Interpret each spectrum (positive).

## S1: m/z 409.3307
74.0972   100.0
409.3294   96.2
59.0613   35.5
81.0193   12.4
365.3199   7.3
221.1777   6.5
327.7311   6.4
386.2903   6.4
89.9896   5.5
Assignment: Fragments with one fitting formula: 74.0972 C4H12N+, 59.0613 C2H7N2+. It comes off at 5.5 min.

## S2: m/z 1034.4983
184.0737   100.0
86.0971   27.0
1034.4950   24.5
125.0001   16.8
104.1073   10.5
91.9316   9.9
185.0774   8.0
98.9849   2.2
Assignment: Fragments with one fitting formula: 104.1073 C5H14NO+, 86.0971 C5H12N+. It comes off at 5.4 min.

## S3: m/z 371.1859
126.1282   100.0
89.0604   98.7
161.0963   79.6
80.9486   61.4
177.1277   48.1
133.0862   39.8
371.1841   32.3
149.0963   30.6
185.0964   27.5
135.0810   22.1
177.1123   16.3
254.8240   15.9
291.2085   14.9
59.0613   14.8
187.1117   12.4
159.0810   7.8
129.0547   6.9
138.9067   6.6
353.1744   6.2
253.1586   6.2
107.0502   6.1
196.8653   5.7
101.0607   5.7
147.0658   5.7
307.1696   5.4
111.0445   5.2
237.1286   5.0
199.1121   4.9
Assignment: Tentative composition C22H27O5+. Estimated probability 0.55. It comes off at 1.6 min.

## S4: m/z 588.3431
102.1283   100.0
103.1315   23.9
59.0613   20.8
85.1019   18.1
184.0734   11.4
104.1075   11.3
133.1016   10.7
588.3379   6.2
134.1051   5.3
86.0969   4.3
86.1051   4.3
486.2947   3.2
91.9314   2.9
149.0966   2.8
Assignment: Fragments with one fitting formula: 133.1016 C10H13+, 104.1075 C5H14NO+, 102.1283 C6H16N+, 85.1019 C6H13+, 59.0613 C2H7N2+. It comes off at 3.8 min.

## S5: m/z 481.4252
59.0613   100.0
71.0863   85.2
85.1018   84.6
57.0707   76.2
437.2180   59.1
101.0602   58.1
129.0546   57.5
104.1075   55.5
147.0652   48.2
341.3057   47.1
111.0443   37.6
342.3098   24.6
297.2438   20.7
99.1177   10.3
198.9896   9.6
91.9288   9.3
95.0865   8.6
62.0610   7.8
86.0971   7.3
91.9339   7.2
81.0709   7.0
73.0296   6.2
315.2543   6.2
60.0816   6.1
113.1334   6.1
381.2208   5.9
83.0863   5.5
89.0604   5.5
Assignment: Fragments with one fitting formula: 104.1075 C5H14NO+, 99.1177 C7H15+, 95.0865 C7H11+, 85.1018 C6H13+, 71.0863 C5H11+, 62.0610 C2H8NO+, 59.0613 C2H7N2+, 57.0707 C4H9+. Commonly read as 104.1075 (choline), though other structures fit. It comes off at 5.4 min.

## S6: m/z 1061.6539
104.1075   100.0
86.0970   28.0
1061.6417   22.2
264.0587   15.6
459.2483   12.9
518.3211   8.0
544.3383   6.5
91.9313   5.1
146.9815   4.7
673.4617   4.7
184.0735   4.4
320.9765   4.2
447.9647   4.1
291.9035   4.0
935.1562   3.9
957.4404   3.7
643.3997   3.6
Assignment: Main product ions: 104.1075 C5H14NO+, 86.0970 C5H12N+. Tentative composition C52H100N2NaO14P2+. Estimated probability 0.58. It comes off at 4.1 min.

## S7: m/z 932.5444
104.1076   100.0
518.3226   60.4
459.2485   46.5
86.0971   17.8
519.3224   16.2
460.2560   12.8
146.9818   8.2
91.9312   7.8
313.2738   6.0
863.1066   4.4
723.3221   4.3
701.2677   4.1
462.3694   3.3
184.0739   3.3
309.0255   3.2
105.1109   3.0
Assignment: Fragments with one fitting formula: 104.1076 C5H14NO+, 86.0971 C5H12N+. Commonly read as 104.1076 (choline), though other structures fit. It comes off at 4.0 min.

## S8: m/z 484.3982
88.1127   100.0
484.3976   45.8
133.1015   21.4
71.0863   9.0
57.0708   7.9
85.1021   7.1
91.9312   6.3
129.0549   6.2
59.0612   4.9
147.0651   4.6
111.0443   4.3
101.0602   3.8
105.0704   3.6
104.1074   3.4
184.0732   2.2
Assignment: Ranked ion formulas (unconfirmed): C28H54NO5+, score 0.68. Under C28H54NO5+: assigned ions: 133.1015 C10H13+, 129.0549 C6H9O3+, 88.1127 C5H14N+, 85.1021 C6H13+, 71.0863 C5H11+, 57.0708 C4H9+. It comes off at 3.6 min.

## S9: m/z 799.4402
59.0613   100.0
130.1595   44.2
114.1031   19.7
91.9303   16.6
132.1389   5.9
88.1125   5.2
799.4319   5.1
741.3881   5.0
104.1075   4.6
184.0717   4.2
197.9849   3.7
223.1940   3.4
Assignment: Fragments with one fitting formula: 132.1389 C7H18NO+, 130.1595 C8H20N+, 88.1125 C5H14N+, 59.0613 C2H7N2+. It comes off at 4.4 min.

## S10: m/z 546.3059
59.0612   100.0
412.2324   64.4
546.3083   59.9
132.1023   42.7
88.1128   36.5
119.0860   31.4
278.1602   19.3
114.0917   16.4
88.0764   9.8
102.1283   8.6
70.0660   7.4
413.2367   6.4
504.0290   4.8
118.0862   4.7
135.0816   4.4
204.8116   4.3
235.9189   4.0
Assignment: Fragments with one fitting formula: 119.0860 C9H11+, 102.1283 C6H16N+, 88.1128 C5H14N+, 88.0764 C4H10NO+, 70.0660 C4H8N+, 59.0612 C2H7N2+. It comes off at 1.9 min.

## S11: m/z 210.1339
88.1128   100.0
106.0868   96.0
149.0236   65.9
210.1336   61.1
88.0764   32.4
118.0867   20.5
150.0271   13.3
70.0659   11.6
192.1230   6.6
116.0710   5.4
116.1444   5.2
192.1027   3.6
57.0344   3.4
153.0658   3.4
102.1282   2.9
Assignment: Fragment formulas: 106.0868 C4H12NO2+, 88.1128 C5H14N+. Likely bis-tris, OCCN(CCO)C(CO)(CO)CO (C8H19NO5, [M+H]+). Estimated probability 0.71. It comes off at 1.7 min.
Structure candidates for C8H19NO5 [M+H]+, most likely first: bis-tris, OCCN(CCO)C(CO)(CO)CO (0.71); other (0.29)

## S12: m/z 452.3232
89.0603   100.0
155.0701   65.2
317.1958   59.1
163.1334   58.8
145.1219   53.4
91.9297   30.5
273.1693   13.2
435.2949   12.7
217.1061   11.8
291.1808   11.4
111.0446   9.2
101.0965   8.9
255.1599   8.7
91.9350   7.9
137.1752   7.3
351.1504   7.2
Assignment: Fragments with one fitting formula: 163.1334 C8H19O3+, 89.0603 C4H9O2+. Commonly read as 89.0603 (polyethylene glycol unit), though other structures fit. It comes off at 0.2 min.

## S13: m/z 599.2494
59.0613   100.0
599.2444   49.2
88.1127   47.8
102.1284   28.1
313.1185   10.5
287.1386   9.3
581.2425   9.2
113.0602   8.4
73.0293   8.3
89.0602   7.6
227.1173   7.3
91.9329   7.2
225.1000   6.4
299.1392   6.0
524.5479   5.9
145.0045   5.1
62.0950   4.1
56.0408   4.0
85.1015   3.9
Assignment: Ranked ion formulas (unconfirmed): C33H35N4O7+, score 0.08. Fragments with one fitting formula: 102.1284 C6H16N+, 89.0602 C4H9O2+, 88.1127 C5H14N+, 73.0293 C3H5O2+, 59.0613 C2H7N2+. It comes off at 1.9 min.

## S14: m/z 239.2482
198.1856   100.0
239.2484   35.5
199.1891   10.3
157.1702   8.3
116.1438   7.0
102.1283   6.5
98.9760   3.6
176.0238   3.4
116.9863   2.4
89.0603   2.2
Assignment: Fragments with one fitting formula: 157.1702 C9H21N2+, 116.1438 C7H18N+, 102.1283 C6H16N+. It comes off at 2.0 min.

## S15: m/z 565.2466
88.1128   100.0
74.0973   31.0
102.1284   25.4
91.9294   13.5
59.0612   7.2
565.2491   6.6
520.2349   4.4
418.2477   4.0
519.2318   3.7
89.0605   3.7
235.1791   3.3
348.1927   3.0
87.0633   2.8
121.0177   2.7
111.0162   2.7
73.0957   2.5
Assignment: Fragments with one fitting formula: 102.1284 C6H16N+, 88.1128 C5H14N+, 74.0973 C4H12N+, 59.0612 C2H7N2+. It comes off at 2.4 min.

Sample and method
Species: Homo sapiens
Acquired on: Q-Exactive
Study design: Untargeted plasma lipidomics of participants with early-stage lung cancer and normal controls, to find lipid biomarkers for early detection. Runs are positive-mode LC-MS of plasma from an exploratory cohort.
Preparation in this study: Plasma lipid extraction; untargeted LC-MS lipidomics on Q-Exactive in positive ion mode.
Material: plasma
Clinical group: early-stage lung cancer
Method: positive mode LC-MS, Q-Exactive
Title: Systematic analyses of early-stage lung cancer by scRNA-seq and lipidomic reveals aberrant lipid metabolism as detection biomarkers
